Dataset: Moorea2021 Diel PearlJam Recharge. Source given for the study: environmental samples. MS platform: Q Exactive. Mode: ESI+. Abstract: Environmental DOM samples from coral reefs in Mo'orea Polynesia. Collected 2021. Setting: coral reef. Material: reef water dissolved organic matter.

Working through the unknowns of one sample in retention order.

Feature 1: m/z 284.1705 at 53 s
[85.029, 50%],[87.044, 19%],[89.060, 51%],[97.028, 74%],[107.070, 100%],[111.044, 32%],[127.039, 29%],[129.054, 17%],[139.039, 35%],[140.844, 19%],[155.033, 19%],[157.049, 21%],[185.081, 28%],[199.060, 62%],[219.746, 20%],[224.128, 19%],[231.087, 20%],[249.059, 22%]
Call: Tentative composition C11H26NO7+. This ion alone may not settle the call. Estimated probability 0.67.
Peaks: 85.029 C4H5O2+; 87.044 C4H7O2+; 89.060 C4H9O2+; 97.028 C5H5O2+; 107.070 C4H11O3+; 111.044 C6H7O2+; 127.039 C6H7O3+; 129.054 C6H9O3+; 139.039 C7H7O3+; 185.081 C9H13O4+

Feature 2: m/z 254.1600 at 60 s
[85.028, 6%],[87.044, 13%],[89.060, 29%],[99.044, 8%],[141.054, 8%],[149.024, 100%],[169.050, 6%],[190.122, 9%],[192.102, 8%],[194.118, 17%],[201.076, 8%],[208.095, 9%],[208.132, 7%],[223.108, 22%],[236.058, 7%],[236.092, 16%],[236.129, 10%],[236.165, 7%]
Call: By mass alone: 89.060 C4H9O2+. Often a marker: 89.060 (polyethylene glycol unit); isomers are possible.

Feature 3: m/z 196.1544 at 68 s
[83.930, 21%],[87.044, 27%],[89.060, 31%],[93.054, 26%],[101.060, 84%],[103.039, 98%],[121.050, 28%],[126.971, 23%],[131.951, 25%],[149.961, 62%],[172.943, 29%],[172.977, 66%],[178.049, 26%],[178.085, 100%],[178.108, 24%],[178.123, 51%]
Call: Tentative composition C8H22NO4+. A better scan would help confirm this.

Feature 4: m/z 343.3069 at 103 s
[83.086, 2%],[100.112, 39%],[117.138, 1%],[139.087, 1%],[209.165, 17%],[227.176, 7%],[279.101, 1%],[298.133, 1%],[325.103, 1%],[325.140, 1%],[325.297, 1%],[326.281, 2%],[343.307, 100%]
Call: Tentatively N,N'-bis(6-aminohexyl)hexanediamide, NCCCCCCNC(=O)CCCCC(=O)NCCCCCCN (C18H38N4O2, [M+H]+). Estimated probability 0.58.
Peaks: 83.086 C6H11+; 100.112 C6H14N+; 227.176 C12H23N2O2+; 343.307 C18H39N4O2+ precursor
Candidates for C18H38N4O2 [M+H]+, with the chance of each: N,N'-bis(6-aminohexyl)hexanediamide, NCCCCCCNC(=O)CCCCC(=O)NCCCCCCN, p=0.58; other, p=0.42

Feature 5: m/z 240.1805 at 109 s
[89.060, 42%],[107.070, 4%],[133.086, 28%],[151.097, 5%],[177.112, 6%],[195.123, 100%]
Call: Likely 3,6,9,12-Tetraoxatetradecan-1-ol, CCOCCOCCOCCOCCO (C10H22O5, [M+NH4]+). Estimated probability 0.73.
Peaks: 89.060 C4H9O2+; 151.097 C6H15O4+; 177.112 C8H17O4+; 195.123 C8H19O5+
Candidates for C10H22O5 [M+NH4]+, with the chance of each: 3,6,9,12-Tetraoxatetradecan-1-ol, CCOCCOCCOCCOCCO, p=0.73; other, p=0.27

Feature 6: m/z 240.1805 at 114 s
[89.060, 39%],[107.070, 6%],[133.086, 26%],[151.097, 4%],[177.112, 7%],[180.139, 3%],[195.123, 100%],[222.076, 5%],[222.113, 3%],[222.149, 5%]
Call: Likely 3,6,9,12-Tetraoxatetradecan-1-ol, CCOCCOCCOCCOCCO (C10H22O5, [M+NH4]+). Class: Organooxygen compounds. Estimated probability 0.72.
Peaks: 89.060 C4H9O2+; 107.070 C4H11O3+; 151.097 C6H15O4+; 177.112 C8H17O4+; 195.123 C8H19O5+
Candidates for C10H22O5 [M+NH4]+, with the chance of each: 3,6,9,12-Tetraoxatetradecan-1-ol, CCOCCOCCOCCOCCO, p=0.72; other, p=0.28

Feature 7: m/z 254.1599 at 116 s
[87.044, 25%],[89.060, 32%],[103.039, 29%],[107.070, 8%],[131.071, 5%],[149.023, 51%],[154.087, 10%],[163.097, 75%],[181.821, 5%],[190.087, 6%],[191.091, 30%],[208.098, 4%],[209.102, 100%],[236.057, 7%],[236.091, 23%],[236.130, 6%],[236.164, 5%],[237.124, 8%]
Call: Tentative composition C10H24NO6+. Estimated probability 0.59.
Peaks: 87.044 C4H7O2+; 89.060 C4H9O2+; 103.039 C4H7O3+; 107.070 C4H11O3+; 131.071 C6H11O3+; 154.087 C8H12NO2+; 163.097 C7H15O4+; 191.091 C8H15O5+; 209.102 C8H17O6+

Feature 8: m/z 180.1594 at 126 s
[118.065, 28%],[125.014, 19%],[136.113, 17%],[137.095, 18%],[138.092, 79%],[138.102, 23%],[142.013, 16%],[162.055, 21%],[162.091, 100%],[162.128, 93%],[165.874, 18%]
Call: No annotation.

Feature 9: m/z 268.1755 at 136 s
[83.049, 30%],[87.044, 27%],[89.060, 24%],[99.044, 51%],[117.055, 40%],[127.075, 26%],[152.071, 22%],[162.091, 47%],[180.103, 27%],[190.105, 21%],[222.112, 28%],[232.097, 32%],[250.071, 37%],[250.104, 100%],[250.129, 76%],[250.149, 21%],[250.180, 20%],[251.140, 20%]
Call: Tentative composition C11H26NO6+. A better scan would help confirm this.

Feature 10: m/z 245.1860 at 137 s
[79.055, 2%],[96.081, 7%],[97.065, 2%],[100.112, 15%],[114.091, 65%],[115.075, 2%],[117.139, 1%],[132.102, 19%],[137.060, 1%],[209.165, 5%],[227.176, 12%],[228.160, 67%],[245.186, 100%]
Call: Likely N-(6-aminohexanoyl)-6-aminohexanoic acid, NCCCCCC(=O)NCCCCCC(=O)O (C12H24N2O3, [M+H]+). Estimated probability 0.74.
Peaks: 96.081 C6H10N+; 100.112 C6H14N+; 114.091 C6H12NO+; 132.102 C6H14NO2+; 209.165 C12H21N2O+; 227.176 C12H23N2O2+; 228.160 C12H22NO3+; 245.186 C12H25N2O3+ precursor
Candidates for C12H24N2O3 [M+H]+, with the chance of each: N-(6-aminohexanoyl)-6-aminohexanoic acid, NCCCCCC(=O)NCCCCCC(=O)O, p=0.74; other, p=0.26

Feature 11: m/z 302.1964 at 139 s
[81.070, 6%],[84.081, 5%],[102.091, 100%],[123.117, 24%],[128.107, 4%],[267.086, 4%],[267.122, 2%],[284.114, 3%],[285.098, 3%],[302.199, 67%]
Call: Ranked ion formulas (unconfirmed): C15H28NO5+ (63% of fragment height). The first would be C15H27NO5 as [M+H]+. Under C15H28NO5+: peaks explained: 128.107 C7H14NO+, 123.117 C9H15+, 102.091 C5H12NO+, 84.081 C5H10N+, 81.070 C6H9+.

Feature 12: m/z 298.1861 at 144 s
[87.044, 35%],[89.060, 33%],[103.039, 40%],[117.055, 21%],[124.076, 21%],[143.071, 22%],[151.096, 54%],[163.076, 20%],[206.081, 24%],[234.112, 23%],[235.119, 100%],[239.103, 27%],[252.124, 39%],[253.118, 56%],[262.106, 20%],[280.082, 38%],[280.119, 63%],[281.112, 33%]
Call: Composition C12H28NO7+; not identified further. A better scan would help confirm this.

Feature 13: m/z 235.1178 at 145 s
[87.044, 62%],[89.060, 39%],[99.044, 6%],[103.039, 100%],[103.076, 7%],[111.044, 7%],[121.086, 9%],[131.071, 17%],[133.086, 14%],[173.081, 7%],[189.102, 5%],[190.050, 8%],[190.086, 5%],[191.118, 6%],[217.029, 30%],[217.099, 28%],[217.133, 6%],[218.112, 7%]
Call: C10H19O6+; most likely C10H18O6 as [M+H]+. No structure assigned. Estimated probability 0.85.
Peaks: 87.044 C4H7O2+; 89.060 C4H9O2+; 99.044 C5H7O2+; 103.039 C4H7O3+; 103.076 C5H11O2+; 111.044 C6H7O2+; 121.086 C5H13O3+; 131.071 C6H11O3+; 133.086 C6H13O3+; 173.081 C8H13O4+

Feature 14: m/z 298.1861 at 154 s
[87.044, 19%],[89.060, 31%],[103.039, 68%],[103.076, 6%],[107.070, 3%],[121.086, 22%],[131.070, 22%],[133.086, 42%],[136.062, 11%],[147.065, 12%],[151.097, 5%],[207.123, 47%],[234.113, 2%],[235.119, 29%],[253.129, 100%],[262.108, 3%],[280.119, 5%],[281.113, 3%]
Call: C12H28NO7+; most likely C12H24O7 as [M+NH4]+. No structure assigned. Estimated probability 0.80.
Peaks: 87.044 C4H7O2+; 89.060 C4H9O2+; 103.039 C4H7O3+; 103.076 C5H11O2+; 121.086 C5H13O3+; 131.070 C6H11O3+; 133.086 C6H13O3+; 147.065 C6H11O4+; 151.097 C6H15O4+; 207.123 C9H19O5+; 235.119 C10H19O6+; 253.129 C10H21O7+
Candidates for C12H24O7 [M+NH4]+, with the chance of each: CCOC(=O)COCCOCCOCCOCCO, p=0.26; other, p=0.74

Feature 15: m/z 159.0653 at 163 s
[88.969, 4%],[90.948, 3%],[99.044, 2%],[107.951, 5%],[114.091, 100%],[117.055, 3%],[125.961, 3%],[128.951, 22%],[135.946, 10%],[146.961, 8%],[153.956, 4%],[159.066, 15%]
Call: Composition C7H11O4+; not identified further. A better scan would help confirm this. Some main peaks are unassigned, so the spectrum may be mixed.

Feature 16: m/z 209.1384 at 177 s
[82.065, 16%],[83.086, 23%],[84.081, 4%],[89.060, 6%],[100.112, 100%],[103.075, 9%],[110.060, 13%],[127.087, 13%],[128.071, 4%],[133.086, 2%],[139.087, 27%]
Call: Composition C9H21O5+; not identified further. Some main peaks are unassigned, so the spectrum may be mixed.

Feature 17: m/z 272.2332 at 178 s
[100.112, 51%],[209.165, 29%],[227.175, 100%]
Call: Tentative composition C14H30N3O2+. A better scan would help confirm this. Estimated probability 0.69.
Peaks: 100.112 C6H14N+; 209.165 C12H21N2O+; 227.175 C12H23N2O2+

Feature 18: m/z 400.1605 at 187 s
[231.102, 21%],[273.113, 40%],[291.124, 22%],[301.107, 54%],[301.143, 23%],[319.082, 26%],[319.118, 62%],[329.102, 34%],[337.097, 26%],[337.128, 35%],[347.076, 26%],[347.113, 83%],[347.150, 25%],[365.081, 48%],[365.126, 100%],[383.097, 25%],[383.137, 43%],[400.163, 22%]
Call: C18H26NO9+; most likely C18H22O9 as [M+NH4]+. No structure assigned. Estimated probability 0.98.
Peaks: 231.102 C14H15O3+; 273.113 C16H17O4+; 291.124 C16H19O5+; 301.107 C17H17O5+; 319.082 C16H15O7+; 319.118 C17H19O6+; 329.102 C18H17O6+; 337.128 C17H21O7+; 347.113 C18H19O7+; 400.163 C18H26NO9+ precursor

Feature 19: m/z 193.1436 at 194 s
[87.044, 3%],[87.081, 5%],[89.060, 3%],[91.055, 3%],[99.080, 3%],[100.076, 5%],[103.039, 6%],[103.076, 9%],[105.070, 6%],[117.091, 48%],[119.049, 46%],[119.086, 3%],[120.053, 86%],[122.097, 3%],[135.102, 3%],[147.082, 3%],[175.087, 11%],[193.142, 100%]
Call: C9H21O4+; most likely C9H20O4 as [M+H]+. No structure assigned.

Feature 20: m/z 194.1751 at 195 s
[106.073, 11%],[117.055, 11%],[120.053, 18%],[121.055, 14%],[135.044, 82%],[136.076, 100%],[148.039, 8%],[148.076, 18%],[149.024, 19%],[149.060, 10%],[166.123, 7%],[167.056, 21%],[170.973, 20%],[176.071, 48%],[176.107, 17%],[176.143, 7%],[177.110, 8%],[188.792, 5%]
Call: No annotation.

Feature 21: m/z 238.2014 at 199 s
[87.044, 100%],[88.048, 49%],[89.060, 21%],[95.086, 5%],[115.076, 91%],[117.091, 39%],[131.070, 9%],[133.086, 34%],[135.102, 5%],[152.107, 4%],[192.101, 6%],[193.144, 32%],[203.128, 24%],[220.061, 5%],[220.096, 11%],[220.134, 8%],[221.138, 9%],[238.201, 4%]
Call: C11H28NO4+; most likely C11H24O4 as [M+NH4]+. No structure assigned. A better scan would help confirm this. Estimated probability 0.81.
Peaks: 87.044 C4H7O2+; 89.060 C4H9O2+; 95.086 C7H11+; 115.076 C6H11O2+; 117.091 C6H13O2+; 135.102 C6H15O3+; 193.144 C9H21O4+; 238.201 C11H28NO4+ precursor

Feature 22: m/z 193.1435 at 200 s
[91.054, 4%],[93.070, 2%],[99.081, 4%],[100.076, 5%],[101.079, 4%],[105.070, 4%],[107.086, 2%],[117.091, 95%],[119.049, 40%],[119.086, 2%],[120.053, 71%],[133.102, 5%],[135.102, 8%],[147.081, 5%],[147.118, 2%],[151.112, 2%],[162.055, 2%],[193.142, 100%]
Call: C9H21O4+; most likely C9H20O4 as [M+H]+. No structure assigned.

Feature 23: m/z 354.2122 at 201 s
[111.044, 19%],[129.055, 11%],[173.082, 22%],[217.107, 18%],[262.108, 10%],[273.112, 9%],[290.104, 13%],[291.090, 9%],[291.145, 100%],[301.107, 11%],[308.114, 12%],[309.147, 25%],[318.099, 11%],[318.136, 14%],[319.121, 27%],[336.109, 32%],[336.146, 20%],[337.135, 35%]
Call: C15H32NO8+; most likely C15H28O8 as [M+NH4]+. No structure assigned.

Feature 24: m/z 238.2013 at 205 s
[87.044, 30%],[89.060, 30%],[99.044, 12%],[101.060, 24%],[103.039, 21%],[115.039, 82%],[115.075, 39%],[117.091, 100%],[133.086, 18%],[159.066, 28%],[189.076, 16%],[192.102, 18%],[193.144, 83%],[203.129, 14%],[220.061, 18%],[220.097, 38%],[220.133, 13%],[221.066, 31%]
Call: C11H28NO4+; most likely C11H24O4 as [M+NH4]+. No structure assigned. A better scan would help confirm this. Estimated probability 0.81.
Peaks: 87.044 C4H7O2+; 89.060 C4H9O2+; 99.044 C5H7O2+; 101.060 C5H9O2+; 103.039 C4H7O3+; 115.075 C6H11O2+; 117.091 C6H13O2+; 193.144 C9H21O4+

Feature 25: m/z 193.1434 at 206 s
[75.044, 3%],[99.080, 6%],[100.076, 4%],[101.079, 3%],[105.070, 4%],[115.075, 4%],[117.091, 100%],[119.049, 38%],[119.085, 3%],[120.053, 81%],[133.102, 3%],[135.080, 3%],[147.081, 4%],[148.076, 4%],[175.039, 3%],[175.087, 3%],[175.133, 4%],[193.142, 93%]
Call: C9H21O4+; most likely C9H20O4 as [M+H]+. No structure assigned.
